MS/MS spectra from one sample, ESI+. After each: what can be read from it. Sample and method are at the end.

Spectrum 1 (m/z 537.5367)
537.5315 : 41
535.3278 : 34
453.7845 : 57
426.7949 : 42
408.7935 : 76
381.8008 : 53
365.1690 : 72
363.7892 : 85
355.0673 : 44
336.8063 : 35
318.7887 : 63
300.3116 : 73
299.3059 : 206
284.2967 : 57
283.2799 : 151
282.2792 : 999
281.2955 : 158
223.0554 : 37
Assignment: [M+H]+ of C34H68N2O2; a weak lead is N-[2-(hexadecanoylamino)ethyl]hexadecanamide, CCCCCCCCCCCCCCCC(=O)NCCNC(=O)CCCCCCCCCCCCCCC or something close to it. This scan alone may not settle the call. Elutes at 607 s.
Possible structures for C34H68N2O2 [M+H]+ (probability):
  N-[2-(hexadecanoylamino)ethyl]hexadecanamide, CCCCCCCCCCCCCCCC(=O)NCCNC(=O)CCCCCCCCCCCCCCC 68%
  something else 32%
Assigned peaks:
  m/z 281.2955 C18H37N2+
  m/z 282.2792 C18H36NO+
  m/z 299.3059 C18H39N2O+
  m/z 537.5315 C34H69N2O2+ precursor

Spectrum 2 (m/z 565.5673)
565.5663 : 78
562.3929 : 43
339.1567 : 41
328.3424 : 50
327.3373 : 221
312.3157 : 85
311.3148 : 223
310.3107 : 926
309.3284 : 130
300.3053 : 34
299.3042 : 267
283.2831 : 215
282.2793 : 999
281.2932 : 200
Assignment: [M+H]+ of C36H72N2O2; probably N-[2-(hexadecanoylamino)ethyl]octadecanamide, CCCCCCCCCCCCCCCCCC(=O)NCCNC(=O)CCCCCCCCCCCCCCC or a near isomer. Likely class: Fatty Acyls. Elutes at 634 s.
Possible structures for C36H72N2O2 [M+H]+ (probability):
  N-[2-(hexadecanoylamino)ethyl]octadecanamide, CCCCCCCCCCCCCCCCCC(=O)NCCNC(=O)CCCCCCCCCCCCCCC 73%
  something else 27%
Assigned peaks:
  m/z 282.2793 C18H36NO+
  m/z 299.3042 C18H39N2O+
  m/z 310.3107 C20H40NO+
  m/z 327.3373 C20H43N2O+
  m/z 565.5663 C36H73N2O2+ precursor

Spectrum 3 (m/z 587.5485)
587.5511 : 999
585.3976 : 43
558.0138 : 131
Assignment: The ion is C36H72N2NaO2+. This ion alone may not settle the call. Elutes at 634 s.

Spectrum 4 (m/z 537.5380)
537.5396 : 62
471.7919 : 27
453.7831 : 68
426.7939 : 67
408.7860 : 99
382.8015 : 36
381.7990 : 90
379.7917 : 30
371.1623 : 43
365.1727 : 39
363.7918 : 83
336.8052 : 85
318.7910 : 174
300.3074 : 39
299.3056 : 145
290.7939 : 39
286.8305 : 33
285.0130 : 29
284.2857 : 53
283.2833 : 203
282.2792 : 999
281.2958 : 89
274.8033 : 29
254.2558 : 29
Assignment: [M+H]+ of C34H68N2O2; a weak lead is N-[2-(hexadecanoylamino)ethyl]hexadecanamide, CCCCCCCCCCCCCCCC(=O)NCCNC(=O)CCCCCCCCCCCCCCC or something close to it. Elutes at 639 s.
Possible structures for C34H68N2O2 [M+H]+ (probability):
  N-[2-(hexadecanoylamino)ethyl]hexadecanamide, CCCCCCCCCCCCCCCC(=O)NCCNC(=O)CCCCCCCCCCCCCCC 60%
  something else 40%
Assigned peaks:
  m/z 281.2958 C18H37N2+
  m/z 282.2792 C18H36NO+
  m/z 299.3056 C18H39N2O+
  m/z 537.5396 C34H69N2O2+ precursor

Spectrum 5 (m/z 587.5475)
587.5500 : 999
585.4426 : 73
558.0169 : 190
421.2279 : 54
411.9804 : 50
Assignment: The ion is C36H72N2NaO2+. This ion alone may not settle the call. Elutes at 641 s.

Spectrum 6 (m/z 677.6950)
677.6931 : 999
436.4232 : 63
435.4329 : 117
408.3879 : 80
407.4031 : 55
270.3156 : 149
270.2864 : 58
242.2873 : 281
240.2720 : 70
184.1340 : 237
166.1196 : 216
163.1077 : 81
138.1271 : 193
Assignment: By mass alone: 163.1077 C6H15N2O3+, 138.1271 C9H16N+. No confident formula. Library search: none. Elutes at 641 s.

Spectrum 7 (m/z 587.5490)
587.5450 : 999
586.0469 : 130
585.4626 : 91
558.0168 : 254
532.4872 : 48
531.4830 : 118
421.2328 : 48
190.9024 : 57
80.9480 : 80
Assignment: The ion is C36H72N2NaO2+. This ion alone may not settle the call. Elutes at 643 s.

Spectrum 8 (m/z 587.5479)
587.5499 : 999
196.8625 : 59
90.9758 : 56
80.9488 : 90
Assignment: Reads as inorganic or metal-containing ion. This scan alone may not settle the call. Elutes at 666 s.

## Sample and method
Source: Acinonyx jubatus
MS platform: maXis
Preparation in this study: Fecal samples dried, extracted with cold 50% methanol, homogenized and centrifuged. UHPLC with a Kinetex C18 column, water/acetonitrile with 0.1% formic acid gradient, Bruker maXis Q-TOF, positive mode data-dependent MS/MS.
Extract: 50% methanol
Material: feces
Treatment: beef-only diet
Method: C18 UHPLC, maXis Q-TOF, positive mode
Title: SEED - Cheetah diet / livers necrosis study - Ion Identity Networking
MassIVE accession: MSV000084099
